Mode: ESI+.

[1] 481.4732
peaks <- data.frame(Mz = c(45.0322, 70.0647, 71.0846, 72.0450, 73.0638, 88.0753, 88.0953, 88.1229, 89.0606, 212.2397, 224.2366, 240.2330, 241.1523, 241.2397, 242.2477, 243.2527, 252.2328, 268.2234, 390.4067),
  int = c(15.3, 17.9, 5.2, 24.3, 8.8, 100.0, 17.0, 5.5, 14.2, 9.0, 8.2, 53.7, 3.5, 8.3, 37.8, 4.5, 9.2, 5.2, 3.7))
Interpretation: Tentative formulas, best first: C30H61N2O2+ 0.56. Top candidate: [M+H]+ of C30H60N2O2. If C30H61N2O2+: assigned ions: 252.2328 C16H30NO+, 242.2477 C15H32NO+, 240.2330 C15H30NO+, 224.2366 C15H30N+, 88.0753 C4H10NO+, 73.0638 C4H9O+, 72.0450 C3H6NO+, 71.0846 C5H11+, 70.0647 C4H8N+, 45.0322 C2H5O+. Elutes at 8.0 min.

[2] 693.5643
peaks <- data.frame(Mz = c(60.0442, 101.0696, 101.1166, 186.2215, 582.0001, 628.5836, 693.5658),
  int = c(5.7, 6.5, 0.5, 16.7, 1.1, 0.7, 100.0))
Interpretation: Small ions: 101.0696 C4H9N2O+, 60.0442 C2H6NO+. Elutes at 7.0 min.

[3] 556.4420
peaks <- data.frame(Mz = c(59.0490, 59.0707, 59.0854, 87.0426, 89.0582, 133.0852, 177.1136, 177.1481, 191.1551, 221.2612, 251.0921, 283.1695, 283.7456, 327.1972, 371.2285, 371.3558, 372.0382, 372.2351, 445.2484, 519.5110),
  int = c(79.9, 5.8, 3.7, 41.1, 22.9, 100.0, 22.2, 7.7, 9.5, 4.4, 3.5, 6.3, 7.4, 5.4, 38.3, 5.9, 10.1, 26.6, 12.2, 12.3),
  annotation = c("C3H7O+", NA, NA, "C4H7O2+", NA, "C6H13O3+", "C11H15NO+•", "C9H21O3+", NA, NA, NA, NA, NA, NA, "C16H35O9+", NA, NA, NA, NA, NA))
Interpretation: Tentative composition C28H62NO9+. Elutes at 8.2 min.

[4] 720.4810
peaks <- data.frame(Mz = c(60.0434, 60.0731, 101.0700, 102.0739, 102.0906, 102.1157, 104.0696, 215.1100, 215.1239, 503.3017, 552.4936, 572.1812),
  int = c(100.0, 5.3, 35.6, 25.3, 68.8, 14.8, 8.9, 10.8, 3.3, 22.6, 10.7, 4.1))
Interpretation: Small ions: 104.0696 C4H10NO2+, 101.0700 C4H9N2O+, 60.0434 C2H6NO+. Elutes at 7.6 min.

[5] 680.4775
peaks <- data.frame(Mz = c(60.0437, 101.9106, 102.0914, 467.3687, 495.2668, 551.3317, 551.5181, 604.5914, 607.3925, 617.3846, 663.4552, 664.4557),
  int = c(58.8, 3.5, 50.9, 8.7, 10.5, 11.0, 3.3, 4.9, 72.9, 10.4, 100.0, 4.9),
  annotation = c(NA, NA, NA, "C35H47+", "C30H40O4P+", NA, NA, NA, "C38H56O4P+", NA, "C42H64O4P+", NA))
Interpretation: Tentative composition C42H67NO4P+. Elutes at 8.6 min.

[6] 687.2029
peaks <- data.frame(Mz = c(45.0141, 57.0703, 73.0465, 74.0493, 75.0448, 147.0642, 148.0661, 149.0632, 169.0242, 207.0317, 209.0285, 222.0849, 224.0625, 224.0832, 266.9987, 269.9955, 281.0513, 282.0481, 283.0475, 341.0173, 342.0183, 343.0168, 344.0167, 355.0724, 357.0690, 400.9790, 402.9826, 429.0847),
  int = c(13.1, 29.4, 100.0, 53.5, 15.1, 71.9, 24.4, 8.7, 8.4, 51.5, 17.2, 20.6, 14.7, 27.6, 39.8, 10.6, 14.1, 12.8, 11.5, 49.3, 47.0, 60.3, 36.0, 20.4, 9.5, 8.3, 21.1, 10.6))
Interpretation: Small ions: 75.0448 C3H7O2+, 57.0703 C4H9+. Elutes at 6.7 min.

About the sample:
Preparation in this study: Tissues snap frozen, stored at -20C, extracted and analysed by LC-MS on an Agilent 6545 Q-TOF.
Run type: standard
Dataset: Thapsia Chemical Defense
Repository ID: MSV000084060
